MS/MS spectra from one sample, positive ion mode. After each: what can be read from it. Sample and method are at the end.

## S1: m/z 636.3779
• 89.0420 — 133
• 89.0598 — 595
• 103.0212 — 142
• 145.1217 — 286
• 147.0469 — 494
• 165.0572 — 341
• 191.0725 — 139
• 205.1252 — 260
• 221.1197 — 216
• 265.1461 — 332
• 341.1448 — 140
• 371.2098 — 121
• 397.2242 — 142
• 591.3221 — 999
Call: Mass differences fit C2H7N to 591.3221. Fragments with one fitting formula: 89.0598 C4H9O2+. It comes off at 14.5 min.

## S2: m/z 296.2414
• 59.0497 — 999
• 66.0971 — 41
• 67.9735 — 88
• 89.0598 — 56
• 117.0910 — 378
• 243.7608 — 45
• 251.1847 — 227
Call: Best ion formula, uncertain: C14H34NO5+. It comes off at 14.6 min.
Structure candidates for C14H30O5 [M+NH4]+, most likely first: CCOCC(C)OCC(C)OCC(C)OCC(C)O: 0.27 | 2-[2-[2-(2-ethoxypropoxy)propoxy]propoxy]propan-1-ol, CCOC(C)COC(C)COC(C)COC(C)CO: 0.08 | CCOCCCOCCCOCCCOCCCO (in silico): 0.03 | something else: 0.62
Assigned peaks: 59.0497 = C3H7O+ | 89.0598 = C4H9O2+ | 117.0910 = C6H13O2+ loss of C8H21NO3 | 251.1847 = C12H27O5+ loss of C2H7N

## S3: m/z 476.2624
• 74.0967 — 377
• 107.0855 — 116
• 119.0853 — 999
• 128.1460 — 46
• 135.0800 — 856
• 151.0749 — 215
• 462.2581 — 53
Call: Tentative formulas, best first: C26H38NO7+, score 0.77. Assuming C26H38NO7+: peaks explained: 151.0749 C9H11O2+, 135.0800 C9H11O+, 119.0853 C9H11+, 107.0855 C8H11+, 74.0967 C4H12N+. It comes off at 14.7 min.

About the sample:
Source: Maribacter dokdonensis
Instrument: Q Exactive Plus
Preparation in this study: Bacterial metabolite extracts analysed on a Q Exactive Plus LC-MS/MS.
Material: bacterial metabolite extract
Setting: Wadden Sea isolate
Data set: microbeMASST submission MPI Bremen
Accession: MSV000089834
